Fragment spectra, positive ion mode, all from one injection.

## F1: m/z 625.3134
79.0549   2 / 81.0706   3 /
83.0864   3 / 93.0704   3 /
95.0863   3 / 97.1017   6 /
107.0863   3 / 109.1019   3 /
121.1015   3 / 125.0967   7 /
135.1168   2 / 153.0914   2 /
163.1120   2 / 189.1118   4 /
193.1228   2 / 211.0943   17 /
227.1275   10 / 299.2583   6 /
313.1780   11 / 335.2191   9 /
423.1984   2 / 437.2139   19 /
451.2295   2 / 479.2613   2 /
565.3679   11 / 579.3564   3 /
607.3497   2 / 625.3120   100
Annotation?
Small ions: 163.1120 C11H15O+, 135.1168 C10H15+, 125.0967 C8H13O+, 121.1015 C9H13+, 109.1019 C8H13+, 107.0863 C8H11+, 97.1017 C7H13+, 95.0863 C7H11+, 93.0704 C7H9+, 81.0706 C6H9+, 79.0549 C6H7+. No formula scored well. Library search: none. Observed at 8.5 min.

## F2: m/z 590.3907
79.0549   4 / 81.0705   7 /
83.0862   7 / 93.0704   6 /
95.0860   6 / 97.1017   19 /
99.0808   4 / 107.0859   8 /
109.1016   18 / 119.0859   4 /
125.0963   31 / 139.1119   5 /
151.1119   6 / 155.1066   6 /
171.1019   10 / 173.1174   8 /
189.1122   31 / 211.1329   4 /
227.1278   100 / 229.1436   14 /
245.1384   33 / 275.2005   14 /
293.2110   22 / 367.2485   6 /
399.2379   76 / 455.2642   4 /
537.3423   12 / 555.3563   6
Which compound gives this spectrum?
Tentative formulas, best first: C30H56NO10+ (97% of fragment height). If C30H56NO10+: peaks explained: 537.3423 C30H49O8+, 399.2379 C21H35O7+, 367.2485 C21H35O5+, 293.2110 C18H29O3+, 275.2005 C18H27O2+, 245.1384 C12H21O5+, 229.1436 C12H21O4+, 227.1278 C12H19O4+, 211.1329 C12H19O3+, 189.1122 C9H17O4+, 173.1174 C9H17O3+, 171.1019 C9H15O3+, 155.1066 C9H15O2+, 151.1119 C10H15O+, 139.1119 C9H15O+, 125.0963 C8H13O+, 119.0859 C9H11+, 109.1016 C8H13+, 107.0859 C8H11+, 99.0808 C6H11O+, 97.1017 C7H13+, 95.0860 C7H11+, 93.0704 C7H9+, 83.0862 C6H11+, 81.0705 C6H9+, 79.0549 C6H7+. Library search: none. Observed at 8.3 min.

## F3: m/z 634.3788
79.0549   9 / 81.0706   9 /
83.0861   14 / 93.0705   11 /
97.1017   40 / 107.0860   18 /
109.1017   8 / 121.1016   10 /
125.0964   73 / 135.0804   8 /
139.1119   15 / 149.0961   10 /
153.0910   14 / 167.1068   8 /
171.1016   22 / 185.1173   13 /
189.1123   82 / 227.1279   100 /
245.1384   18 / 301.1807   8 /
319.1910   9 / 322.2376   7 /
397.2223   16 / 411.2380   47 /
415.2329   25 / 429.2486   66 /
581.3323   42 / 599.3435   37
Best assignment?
Best ion formula, uncertain: C31H56NO12+. Observed at 8.4 min.
Peak assignments: m/z 79.0549 C6H7+ | m/z 81.0706 C6H9+ | m/z 83.0861 C6H11+ | m/z 93.0705 C7H9+ | m/z 97.1017 C7H13+ | m/z 107.0860 C8H11+ | m/z 109.1017 C8H13+ | m/z 121.1016 C9H13+ | m/z 125.0964 C8H13O+ | m/z 135.0804 C9H11O+ | m/z 139.1119 C9H15O+ | m/z 149.0961 C10H13O+ | m/z 153.0910 C9H13O2+ | m/z 167.1068 C10H15O2+ | m/z 171.1016 C9H15O3+ | m/z 185.1173 C10H17O3+ | m/z 189.1123 C9H17O4+ | m/z 227.1279 C12H19O4+ | m/z 245.1384 C12H21O5+ | m/z 301.1807 C19H25O3+ | m/z 319.1910 C19H27O4+ | m/z 322.2376 C19H32NO3+ | m/z 397.2223 C21H33O7+ | m/z 411.2380 C22H35O7+ | m/z 415.2329 C21H35O8+ | m/z 429.2486 C22H37O8+ | m/z 581.3323 C31H49O10+ | m/z 599.3435 C31H51O11+

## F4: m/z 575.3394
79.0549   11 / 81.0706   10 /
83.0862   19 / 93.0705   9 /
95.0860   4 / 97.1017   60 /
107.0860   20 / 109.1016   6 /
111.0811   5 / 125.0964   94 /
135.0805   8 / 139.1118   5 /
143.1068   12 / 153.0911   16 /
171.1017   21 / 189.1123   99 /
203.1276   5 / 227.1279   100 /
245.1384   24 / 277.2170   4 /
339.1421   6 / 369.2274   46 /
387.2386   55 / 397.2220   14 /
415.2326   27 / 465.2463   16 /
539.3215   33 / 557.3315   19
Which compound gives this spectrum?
Best ion formula, uncertain: C29H51O11+. Observed at 8.3 min.
Peak assignments: m/z 79.0549 C6H7+ | m/z 81.0706 C6H9+ | m/z 83.0862 C6H11+ | m/z 93.0705 C7H9+ | m/z 95.0860 C7H11+ | m/z 97.1017 C7H13+ | m/z 107.0860 C8H11+ | m/z 109.1016 C8H13+ | m/z 111.0811 C7H11O+ | m/z 125.0964 C8H13O+ | m/z 135.0805 C9H11O+ | m/z 139.1118 C9H15O+ | m/z 143.1068 C8H15O2+ | m/z 153.0911 C9H13O2+ | m/z 171.1017 C9H15O3+ | m/z 189.1123 C9H17O4+ | m/z 203.1276 C10H19O4+ | m/z 227.1279 C12H19O4+ | m/z 245.1384 C12H21O5+ | m/z 277.2170 C18H29O2+ | m/z 369.2274 C20H33O6+ | m/z 387.2386 C20H35O7+ | m/z 397.2220 C21H33O7+ | m/z 415.2326 C21H35O8+ | m/z 539.3215 C29H47O9+ | m/z 557.3315 C29H49O10+

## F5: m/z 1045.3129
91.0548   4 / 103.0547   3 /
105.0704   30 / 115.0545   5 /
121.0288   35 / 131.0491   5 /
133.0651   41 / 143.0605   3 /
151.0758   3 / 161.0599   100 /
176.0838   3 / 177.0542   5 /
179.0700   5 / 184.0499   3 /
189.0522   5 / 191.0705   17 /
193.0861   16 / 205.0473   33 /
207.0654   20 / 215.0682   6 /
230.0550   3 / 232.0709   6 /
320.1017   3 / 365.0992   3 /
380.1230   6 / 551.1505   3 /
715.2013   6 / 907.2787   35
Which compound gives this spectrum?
Small ions: 115.0545 C9H7+, 105.0704 C8H9+. No formula scored well. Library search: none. Observed at 8.4 min.

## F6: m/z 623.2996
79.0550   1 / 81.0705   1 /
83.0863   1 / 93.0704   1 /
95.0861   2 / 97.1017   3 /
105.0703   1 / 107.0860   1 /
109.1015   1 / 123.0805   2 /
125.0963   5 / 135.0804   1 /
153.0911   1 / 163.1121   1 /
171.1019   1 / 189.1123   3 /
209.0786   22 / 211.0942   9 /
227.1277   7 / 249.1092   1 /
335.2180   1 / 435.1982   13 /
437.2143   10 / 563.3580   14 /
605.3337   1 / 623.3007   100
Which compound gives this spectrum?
Small ions: 125.0963 C8H13O+, 123.0805 C8H11O+, 107.0860 C8H11+, 97.1017 C7H13+, 95.0861 C7H11+, 81.0705 C6H9+. No formula scored well. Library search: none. Observed at 8.3 min.

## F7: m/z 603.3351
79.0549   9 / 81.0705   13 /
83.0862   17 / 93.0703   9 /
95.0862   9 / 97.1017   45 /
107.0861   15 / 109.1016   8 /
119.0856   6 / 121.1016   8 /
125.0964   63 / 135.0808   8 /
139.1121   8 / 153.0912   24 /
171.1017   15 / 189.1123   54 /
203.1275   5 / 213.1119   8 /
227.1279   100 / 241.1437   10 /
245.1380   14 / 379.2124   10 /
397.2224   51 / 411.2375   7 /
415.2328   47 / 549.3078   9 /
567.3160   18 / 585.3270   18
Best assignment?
Best ion formula, uncertain: C30H51O12+. Observed at 8.5 min.
Peak assignments: m/z 79.0549 C6H7+ | m/z 81.0705 C6H9+ | m/z 83.0862 C6H11+ | m/z 93.0703 C7H9+ | m/z 95.0862 C7H11+ | m/z 97.1017 C7H13+ | m/z 107.0861 C8H11+ | m/z 109.1016 C8H13+ | m/z 119.0856 C9H11+ | m/z 121.1016 C9H13+ | m/z 125.0964 C8H13O+ | m/z 135.0808 C9H11O+ | m/z 139.1121 C9H15O+ | m/z 153.0912 C9H13O2+ | m/z 171.1017 C9H15O3+ | m/z 189.1123 C9H17O4+ | m/z 203.1275 C10H19O4+ | m/z 213.1119 C11H17O4+ | m/z 227.1279 C12H19O4+ | m/z 241.1437 C13H21O4+ | m/z 245.1380 C12H21O5+ | m/z 379.2124 C21H31O6+ | m/z 397.2224 C21H33O7+ | m/z 411.2375 C22H35O7+ | m/z 415.2328 C21H35O8+ | m/z 549.3078 C30H45O9+ | m/z 567.3160 C30H47O10+ | m/z 585.3270 C30H49O11+

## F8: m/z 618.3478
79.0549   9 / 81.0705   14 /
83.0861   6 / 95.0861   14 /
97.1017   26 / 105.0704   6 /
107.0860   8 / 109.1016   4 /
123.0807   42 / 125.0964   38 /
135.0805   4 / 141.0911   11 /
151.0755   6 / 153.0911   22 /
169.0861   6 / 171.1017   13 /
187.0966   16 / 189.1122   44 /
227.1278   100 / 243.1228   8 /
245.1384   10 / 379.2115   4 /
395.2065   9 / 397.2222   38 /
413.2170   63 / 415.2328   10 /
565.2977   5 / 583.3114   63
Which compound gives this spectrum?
Precursor loses H2O + NH3 to 583.3114. Tentative formulas, best first: C30H52NO12+ (100% of fragment height). If C30H52NO12+: fragments: 583.3114 C30H47O11+, 415.2328 C21H35O8+, 413.2170 C21H33O8+, 397.2222 C21H33O7+, 395.2065 C21H31O7+, 379.2115 C21H31O6+, 245.1384 C12H21O5+, 243.1228 C12H19O5+, 227.1278 C12H19O4+, 189.1122 C9H17O4+, 187.0966 C9H15O4+, 171.1017 C9H15O3+, 169.0861 C9H13O3+, 153.0911 C9H13O2+, 151.0755 C9H11O2+, 141.0911 C8H13O2+, 135.0805 C9H11O+, 125.0964 C8H13O+, 123.0807 C8H11O+, 107.0860 C8H11+, 105.0704 C8H9+, 97.1017 C7H13+, 95.0861 C7H11+, 83.0861 C6H11+, 81.0705 C6H9+, 79.0549 C6H7+. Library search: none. Observed at 8.3 min.

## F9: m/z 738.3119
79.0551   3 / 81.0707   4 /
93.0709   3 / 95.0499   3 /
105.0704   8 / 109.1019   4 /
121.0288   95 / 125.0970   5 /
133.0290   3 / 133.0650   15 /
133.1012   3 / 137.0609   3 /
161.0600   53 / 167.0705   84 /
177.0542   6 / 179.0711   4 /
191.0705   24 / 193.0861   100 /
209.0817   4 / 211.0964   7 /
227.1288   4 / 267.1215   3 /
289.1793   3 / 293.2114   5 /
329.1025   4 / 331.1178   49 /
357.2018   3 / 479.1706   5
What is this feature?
Tentative formulas, best first: C39H48NO13+ (95% of fragment height). If C39H48NO13+: fragments: 479.1706 C27H27O8+, 331.1178 C18H19O6+, 329.1025 C18H17O6+, 293.2114 C18H29O3+, 211.0964 C11H15O4+, 209.0817 C11H13O4+, 193.0861 C11H13O3+, 191.0705 C11H11O3+, 177.0542 C10H9O3+, 167.0705 C9H11O3+, 161.0600 C10H9O2+, 133.0650 C9H9O+, 125.0970 C8H13O+, 121.0288 C7H5O2+, 105.0704 C8H9+. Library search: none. Observed at 8.5 min.

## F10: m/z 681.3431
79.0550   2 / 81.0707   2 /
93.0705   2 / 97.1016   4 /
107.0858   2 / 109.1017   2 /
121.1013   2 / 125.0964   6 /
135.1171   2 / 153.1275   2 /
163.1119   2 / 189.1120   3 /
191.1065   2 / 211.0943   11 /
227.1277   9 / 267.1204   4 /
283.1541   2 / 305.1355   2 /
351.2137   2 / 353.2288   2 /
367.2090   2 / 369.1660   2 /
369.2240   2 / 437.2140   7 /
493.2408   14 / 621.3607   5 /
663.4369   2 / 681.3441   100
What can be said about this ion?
Small ions: 163.1119 C11H15O+, 153.1275 C10H17O+, 135.1171 C10H15+, 125.0964 C8H13O+, 121.1013 C9H13+, 109.1017 C8H13+, 107.0858 C8H11+, 97.1016 C7H13+, 93.0705 C7H9+, 81.0707 C6H9+, 79.0550 C6H7+. Tentative formulas, best first: C37H54NaO8S+ (96% of fragment height). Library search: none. Observed at 8.3 min.

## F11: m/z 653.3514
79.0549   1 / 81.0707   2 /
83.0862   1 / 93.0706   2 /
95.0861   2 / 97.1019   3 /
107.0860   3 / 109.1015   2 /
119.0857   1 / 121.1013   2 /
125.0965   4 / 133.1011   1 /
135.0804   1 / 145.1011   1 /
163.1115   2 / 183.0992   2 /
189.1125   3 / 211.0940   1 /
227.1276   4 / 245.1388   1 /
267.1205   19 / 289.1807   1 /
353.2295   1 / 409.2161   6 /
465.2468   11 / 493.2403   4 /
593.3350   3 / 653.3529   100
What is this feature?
Best ion formula, uncertain: C32H54NaO12+. (p = 0.59). Observed at 8.3 min.
Peak assignments: m/z 79.0549 C6H7+ | m/z 81.0707 C6H9+ | m/z 83.0862 C6H11+ | m/z 93.0706 C7H9+ | m/z 95.0861 C7H11+ | m/z 97.1019 C7H13+ | m/z 107.0860 C8H11+ | m/z 109.1015 C8H13+ | m/z 119.0857 C9H11+ | m/z 121.1013 C9H13+ | m/z 125.0965 C8H13O+ | m/z 133.1011 C10H13+ | m/z 135.0804 C9H11O+ | m/z 145.1011 C11H13+ | m/z 163.1115 C11H15O+ | m/z 183.0992 C8H16NaO3+ | m/z 189.1125 C9H17O4+ | m/z 211.0940 C9H16NaO4+ | m/z 227.1276 C12H19O4+ | m/z 245.1388 C12H21O5+ | m/z 267.1205 C12H20NaO5+ | m/z 289.1807 C18H25O3+ | m/z 353.2295 C18H34NaO5+ | m/z 465.2468 C23H38NaO8+ | m/z 493.2403 C24H38NaO9+ | m/z 593.3350 C32H49O10+ | m/z 653.3529 precursor

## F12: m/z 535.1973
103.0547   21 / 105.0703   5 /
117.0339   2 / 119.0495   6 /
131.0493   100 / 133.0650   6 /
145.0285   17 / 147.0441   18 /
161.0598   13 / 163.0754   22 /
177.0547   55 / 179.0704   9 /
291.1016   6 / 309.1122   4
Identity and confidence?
Best ion formula, uncertain: C30H31O9+. (p = 0.82). Observed at 8.4 min.
Peak assignments: m/z 103.0547 C8H7+ | m/z 105.0703 C8H9+ | m/z 119.0495 C8H7O+ | m/z 131.0493 C9H7O+ | m/z 133.0650 C9H9O+ | m/z 145.0285 C9H5O2+ | m/z 147.0441 C9H7O2+ | m/z 161.0598 C10H9O2+ | m/z 163.0754 C10H11O2+ | m/z 177.0547 C10H9O3+ | m/z 179.0704 C10H11O3+ | m/z 291.1016 C19H15O3+ | m/z 309.1122 C19H17O4+

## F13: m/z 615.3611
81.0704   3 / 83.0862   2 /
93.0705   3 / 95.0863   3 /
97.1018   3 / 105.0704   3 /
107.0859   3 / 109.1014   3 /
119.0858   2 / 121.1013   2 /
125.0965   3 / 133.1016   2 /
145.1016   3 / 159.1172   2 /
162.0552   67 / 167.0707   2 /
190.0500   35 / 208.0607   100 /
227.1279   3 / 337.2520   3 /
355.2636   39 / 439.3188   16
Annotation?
Best ion formula, uncertain: C34H51N2O8+. (p = 0.65). Observed at 8.5 min.
Peak assignments: m/z 162.0552 C9H8NO2+ | m/z 190.0500 C10H8NO3+ | m/z 208.0607 C10H10NO4+ | m/z 355.2636 C24H35O2+ | m/z 439.3188 C24H43N2O5+

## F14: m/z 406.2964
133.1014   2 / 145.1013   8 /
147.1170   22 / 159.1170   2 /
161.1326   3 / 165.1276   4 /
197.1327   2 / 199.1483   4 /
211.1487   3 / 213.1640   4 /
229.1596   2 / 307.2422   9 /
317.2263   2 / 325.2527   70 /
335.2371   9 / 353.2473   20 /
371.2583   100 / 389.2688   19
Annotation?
[M+NH4]+ of C24H36O4, probably 3,12-Diketocholanic acid, CC(CCC(=O)O)C1CCC2C3CCC4CC(=O)CCC4(C)C3CC(=O)C12C. (p = 0.72). Observed at 8.2 min.
Possible structures for C24H36O4 [M+NH4]+ (probability): 3,12-Diketocholanic acid, CC(CCC(=O)O)C1CCC2C3CCC4CC(=O)CCC4(C)C3CC(=O)C12C 0.72 | 3,7-Diketocholanic acid, CC(CCC(=O)O)C1CCC2C3C(=O)CC4CC(=O)CCC4(C)C3CCC12C 0.05 | none of these 0.23
Peak assignments: m/z 145.1013 C11H13+ | m/z 147.1170 C11H15+ | m/z 165.1276 C11H17O+ | m/z 307.2422 C23H31+ | m/z 325.2527 C23H33O+ | m/z 335.2371 C24H31O+ | m/z 353.2473 C24H33O2+ | m/z 371.2583 C24H35O3+ | m/z 389.2688 C24H37O4+

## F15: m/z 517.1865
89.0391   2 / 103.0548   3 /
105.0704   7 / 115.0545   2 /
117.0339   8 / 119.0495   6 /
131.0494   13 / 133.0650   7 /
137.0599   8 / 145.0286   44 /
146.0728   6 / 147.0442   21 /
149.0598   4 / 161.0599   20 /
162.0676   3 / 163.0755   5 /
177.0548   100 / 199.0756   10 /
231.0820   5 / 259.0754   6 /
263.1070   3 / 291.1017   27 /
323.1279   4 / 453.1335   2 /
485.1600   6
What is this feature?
Best ion formula, uncertain: C30H29O8+. (p = 0.84). Observed at 8.4 min.
Peak assignments: m/z 105.0704 C8H9+ | m/z 117.0339 C8H5O+ | m/z 119.0495 C8H7O+ | m/z 131.0494 C9H7O+ | m/z 133.0650 C9H9O+ | m/z 137.0599 C8H9O2+ | m/z 145.0286 C9H5O2+ | m/z 147.0442 C9H7O2+ | m/z 161.0599 C10H9O2+ | m/z 163.0755 C10H11O2+ | m/z 177.0548 C10H9O3+ | m/z 199.0756 C13H11O2+ | m/z 259.0754 C18H11O2+ | m/z 291.1017 C19H15O3+ | m/z 485.1600 C29H25O7+

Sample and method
Organism: Mus musculus
MS platform: Q Exactive
Study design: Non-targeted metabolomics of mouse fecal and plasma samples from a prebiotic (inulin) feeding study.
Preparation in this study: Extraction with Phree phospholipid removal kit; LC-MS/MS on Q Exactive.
Sample: extract: Phree phospholipid removal kit; treatment: inulin prebiotic
Study: Plasma and Fecal Samples
Tags: metabolomics, plasma
